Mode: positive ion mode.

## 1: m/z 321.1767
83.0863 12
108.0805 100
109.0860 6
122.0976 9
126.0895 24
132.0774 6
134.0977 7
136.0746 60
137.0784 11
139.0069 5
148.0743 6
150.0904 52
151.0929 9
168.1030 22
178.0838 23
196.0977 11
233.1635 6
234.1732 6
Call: Ion C17H25N2O4+, likely [M+H]+ of C17H24N2O4; structure open. Eluted at 4.3 min.
Assigned peaks: 233.1635: C14H21N2O+ loss of C3H4O3 | 196.0977: C10H14NO3+ | 168.1030: C9H14NO2+ | 150.0904: C9H12NO+ | 148.0743: C9H10NO+ | 136.0746: C8H10NO+ | 134.0977: C9H12N+ | 126.0895: C7H12NO+ | 122.0976: C8H12N+ | 108.0805: C7H10N+ | 83.0863: C6H11+

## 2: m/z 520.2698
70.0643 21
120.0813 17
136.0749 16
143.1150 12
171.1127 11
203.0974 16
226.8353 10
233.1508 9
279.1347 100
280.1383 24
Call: Best ion formula, uncertain: C25H38N5O7+. Eluted at 3.3 min.
Assigned peaks: 171.1127: C8H15N2O2+ | 136.0749: C8H10NO+ | 120.0813: C8H10N+ | 70.0643: C4H8N+

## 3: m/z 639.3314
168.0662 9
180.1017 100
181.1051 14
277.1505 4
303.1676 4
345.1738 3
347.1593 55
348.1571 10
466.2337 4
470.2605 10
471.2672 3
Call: Ion C34H47N4O8+, likely [M+H]+ of C34H46N4O8; structure open. Class: Tetrapyrroles and derivatives. Eluted at 5.0 min.
Assigned peaks: 470.2605: C26H36N3O5+ | 277.1505: C10H21N4O5+ | 180.1017: C10H14NO2+ | 168.0662: C8H10NO3+

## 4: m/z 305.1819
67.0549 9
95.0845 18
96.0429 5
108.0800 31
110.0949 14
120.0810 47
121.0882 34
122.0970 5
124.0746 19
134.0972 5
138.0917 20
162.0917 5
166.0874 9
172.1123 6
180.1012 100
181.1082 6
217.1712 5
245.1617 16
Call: Best ion formula, uncertain: C17H25N2O3+. Eluted at 4.0 min.
Assigned peaks: 245.1617: C15H21N2O+ loss of C2H4O2 | 217.1712: C14H21N2+ loss of C3H4O3 | 180.1012: C10H14NO2+ | 172.1123: C12H14N+ | 166.0874: C9H12NO2+ | 162.0917: C10H12NO+ | 138.0917: C8H12NO+ | 134.0972: C9H12N+ | 124.0746: C7H10NO+ | 122.0970: C8H12N+ | 120.0810: C8H10N+ | 110.0949: C7H12N+ | 108.0800: C7H10N+ | 96.0429: C5H6NO+ | 95.0845: C7H11+ | 67.0549: C5H7+

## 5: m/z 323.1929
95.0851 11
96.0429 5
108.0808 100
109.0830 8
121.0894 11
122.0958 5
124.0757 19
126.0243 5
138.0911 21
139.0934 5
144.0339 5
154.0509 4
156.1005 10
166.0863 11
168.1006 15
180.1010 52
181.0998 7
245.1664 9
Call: Best ion formula, uncertain: C17H27N2O4+. Eluted at 4.0 min.
Assigned peaks: 245.1664: C15H21N2O+ loss of C2H6O3 | 181.0998: C14H13+ | 180.1010: C10H14NO2+ | 168.1006: C9H14NO2+ | 166.0863: C9H12NO2+ | 156.1005: C8H14NO2+ | 154.0509: C7H8NO3+ | 138.0911: C8H12NO+ | 124.0757: C7H10NO+ | 122.0958: C8H12N+ | 108.0808: C7H10N+ | 96.0429: C5H6NO+ | 95.0851: C7H11+

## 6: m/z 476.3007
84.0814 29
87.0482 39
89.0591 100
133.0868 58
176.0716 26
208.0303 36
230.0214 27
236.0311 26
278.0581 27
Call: Best ion formula, uncertain: C20H46NO11+. Eluted at 3.4 min.
Assigned peaks: 176.0716: C10H10NO2+ | 133.0868: C6H13O3+ | 89.0591: C4H9O2+

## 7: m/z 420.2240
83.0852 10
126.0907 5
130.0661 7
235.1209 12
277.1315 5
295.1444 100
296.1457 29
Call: Ion C25H30N3O3+, likely [M+H]+ of C25H29N3O3; structure open. Eluted at 4.4 min.
Assigned peaks: 277.1315: C18H17N2O+ | 235.1209: C16H15N2+ | 130.0661: C9H8N+ | 126.0907: C7H12NO+ | 83.0852: C6H11+

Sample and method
Sample origin: Homo sapiens
Mass spectrometer: maXis
Material: feces
Clinical group: ulcerative colitis
Study: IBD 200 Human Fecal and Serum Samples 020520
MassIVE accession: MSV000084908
